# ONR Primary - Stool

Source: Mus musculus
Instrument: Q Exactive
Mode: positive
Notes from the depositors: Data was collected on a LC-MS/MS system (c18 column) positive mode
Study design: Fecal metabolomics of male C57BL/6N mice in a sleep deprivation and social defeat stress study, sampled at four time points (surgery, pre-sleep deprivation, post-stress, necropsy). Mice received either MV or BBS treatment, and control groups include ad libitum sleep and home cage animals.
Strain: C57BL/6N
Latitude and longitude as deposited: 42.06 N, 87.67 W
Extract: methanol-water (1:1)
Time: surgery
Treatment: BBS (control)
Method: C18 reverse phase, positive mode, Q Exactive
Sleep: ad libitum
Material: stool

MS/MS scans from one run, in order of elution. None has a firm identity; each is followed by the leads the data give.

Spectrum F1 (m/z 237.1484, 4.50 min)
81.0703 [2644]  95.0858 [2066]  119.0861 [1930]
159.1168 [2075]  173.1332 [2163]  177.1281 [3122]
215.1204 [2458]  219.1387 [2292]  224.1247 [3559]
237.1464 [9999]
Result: Neutral losses: H2O to 219.1387, C2H4O2 to 177.1281, CH2O2 + H2O to 173.1332. By mass alone: 159.1168 C12H15+, 119.0861 C9H11+, 95.0858 C7H11+, 81.0703 C6H9+.

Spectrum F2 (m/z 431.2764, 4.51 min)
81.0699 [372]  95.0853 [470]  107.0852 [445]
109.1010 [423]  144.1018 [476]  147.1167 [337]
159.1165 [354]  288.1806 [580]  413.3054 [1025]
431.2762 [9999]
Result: Best ion formula, uncertain: C24H40NaO5+. Confidence 0.53.
Annotated peaks: 431.2762 = C24H40NaO5+ precursor | 159.1165 = C12H15+ | 147.1167 = C11H15+ | 109.1010 = C8H13+ | 107.0852 = C8H11+ | 95.0853 = C7H11+ | 81.0699 = C6H9+

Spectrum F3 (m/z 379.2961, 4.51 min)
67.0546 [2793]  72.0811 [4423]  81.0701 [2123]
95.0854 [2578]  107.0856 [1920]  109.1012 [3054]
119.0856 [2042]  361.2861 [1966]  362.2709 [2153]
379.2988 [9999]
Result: Neutral losses: NH3 to 362.2709, H2O to 361.2861. Candidate ion formulas, none certain: C22H39N2O3+, score 0.83. If right, neutral C22H38N2O3, [M+H]+. If C22H39N2O3+: peaks explained: 361.2861 C22H37N2O2+, 119.0856 C9H11+, 109.1012 C8H13+, 107.0856 C8H11+, 95.0854 C7H11+, 81.0701 C6H9+, 72.0811 C4H10N+, 67.0546 C5H7+.

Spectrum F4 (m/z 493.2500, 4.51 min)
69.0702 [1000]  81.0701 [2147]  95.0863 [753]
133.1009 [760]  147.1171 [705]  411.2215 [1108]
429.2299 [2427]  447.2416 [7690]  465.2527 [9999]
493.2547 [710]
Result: By mass alone: 147.1171 C11H15+, 133.1009 C10H13+, 81.0701 C6H9+, 69.0702 C5H9+. Candidate ion formulas, none certain: C32H33N2O3+, score 0.26.

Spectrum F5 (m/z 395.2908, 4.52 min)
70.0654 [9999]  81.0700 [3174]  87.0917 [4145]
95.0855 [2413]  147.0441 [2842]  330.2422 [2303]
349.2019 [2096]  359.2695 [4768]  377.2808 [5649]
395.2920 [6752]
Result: Ion formula C22H39N2O4+; adduct and structure open. This scan alone may not settle the call. Confidence 0.93.
Annotated peaks: 395.2920 = C22H39N2O4+ precursor | 377.2808 = C22H37N2O3+ | 359.2695 = C22H35N2O2+ | 330.2422 = C21H32NO2+ | 147.0441 = C9H7O2+ | 95.0855 = C7H11+ | 87.0917 = C4H11N2+ | 81.0700 = C6H9+ | 70.0654 = C4H8N+

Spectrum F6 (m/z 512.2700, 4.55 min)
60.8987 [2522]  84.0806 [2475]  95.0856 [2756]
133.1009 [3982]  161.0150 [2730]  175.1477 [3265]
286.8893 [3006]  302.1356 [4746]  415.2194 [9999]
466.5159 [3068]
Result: Best ion formula, uncertain: C26H39N3NaO6+. This scan alone may not settle the call. Confidence 0.73.
Annotated peaks: 415.2194 = C21H32N2NaO5+ | 175.1477 = C13H19+ | 133.1009 = C10H13+ | 95.0856 = C7H11+ | 84.0806 = C5H10N+

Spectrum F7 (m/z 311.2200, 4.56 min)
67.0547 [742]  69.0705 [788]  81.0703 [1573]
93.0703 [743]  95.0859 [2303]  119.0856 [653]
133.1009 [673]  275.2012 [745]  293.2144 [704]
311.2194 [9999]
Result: By mass alone: 133.1009 C10H13+, 119.0856 C9H11+, 95.0859 C7H11+, 93.0703 C7H9+, 81.0703 C6H9+, 69.0705 C5H9+, 67.0547 C5H7+. Candidate ion formulas, none certain: C18H31O4+, score 0.17. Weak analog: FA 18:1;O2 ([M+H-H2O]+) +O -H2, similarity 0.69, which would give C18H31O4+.

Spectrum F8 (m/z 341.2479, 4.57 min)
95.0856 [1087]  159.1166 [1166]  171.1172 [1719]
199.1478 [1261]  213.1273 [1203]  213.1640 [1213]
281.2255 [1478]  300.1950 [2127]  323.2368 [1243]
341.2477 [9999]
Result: C23H33O2+; most likely C23H36O4 as [M+H-2H2O]+. No structure assigned. Confidence 0.83.
Annotated peaks: 341.2477 = C23H33O2+ precursor | 323.2368 = C23H31O+ | 281.2255 = C21H29+ | 213.1640 = C16H21+ | 213.1273 = C15H17O+ | 199.1478 = C15H19+ | 171.1172 = C13H15+ | 159.1166 = C12H15+ | 95.0856 = C7H11+
Candidates for C23H36O4 [M+H-2H2O]+, with the chance of each: CC(CC(=O)O)C1CCC2C3C=CC4CC(O)CCC4(C)C3CC(O)C12C: 0.08 | CC(CC(=O)O)C1C=CC2C3C(O)CC4CC(O)CCC4(C)C3CCC12C (in silico): 0.03 | other: 0.89
